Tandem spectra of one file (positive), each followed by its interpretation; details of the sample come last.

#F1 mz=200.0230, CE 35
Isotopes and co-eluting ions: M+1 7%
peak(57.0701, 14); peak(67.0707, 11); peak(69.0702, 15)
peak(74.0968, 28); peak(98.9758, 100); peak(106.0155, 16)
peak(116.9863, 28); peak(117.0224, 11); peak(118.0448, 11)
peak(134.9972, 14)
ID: Reads as inorganic or metal-containing ion. Confidence 0.80. RT = 19.3 min

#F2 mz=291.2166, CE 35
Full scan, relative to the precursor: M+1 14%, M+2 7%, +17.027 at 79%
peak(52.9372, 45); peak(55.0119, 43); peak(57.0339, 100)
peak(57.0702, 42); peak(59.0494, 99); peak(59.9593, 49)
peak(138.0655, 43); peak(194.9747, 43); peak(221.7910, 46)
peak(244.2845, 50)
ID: Best ion formula, uncertain: C15H31O5+. Some main peaks are unassigned, so the spectrum may be mixed. RT = 19.3 min

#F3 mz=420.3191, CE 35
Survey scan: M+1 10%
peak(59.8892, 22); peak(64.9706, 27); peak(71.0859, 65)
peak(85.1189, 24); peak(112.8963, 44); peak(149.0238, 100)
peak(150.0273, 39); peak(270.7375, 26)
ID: Ion formula C26H43O4+; adduct and structure open. The selected precursor is its M+1 isotope peak. RT = 19.3 min

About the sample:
Sample origin: Vibrio cholerae
MS platform: Thermo Fusion Orbitrap
Study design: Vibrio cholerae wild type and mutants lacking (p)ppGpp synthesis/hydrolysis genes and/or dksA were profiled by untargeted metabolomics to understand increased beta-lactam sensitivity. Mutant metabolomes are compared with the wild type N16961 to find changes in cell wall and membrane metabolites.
Material: bacterial cells
Method: hilic pos
Strain: N16961 background
Sample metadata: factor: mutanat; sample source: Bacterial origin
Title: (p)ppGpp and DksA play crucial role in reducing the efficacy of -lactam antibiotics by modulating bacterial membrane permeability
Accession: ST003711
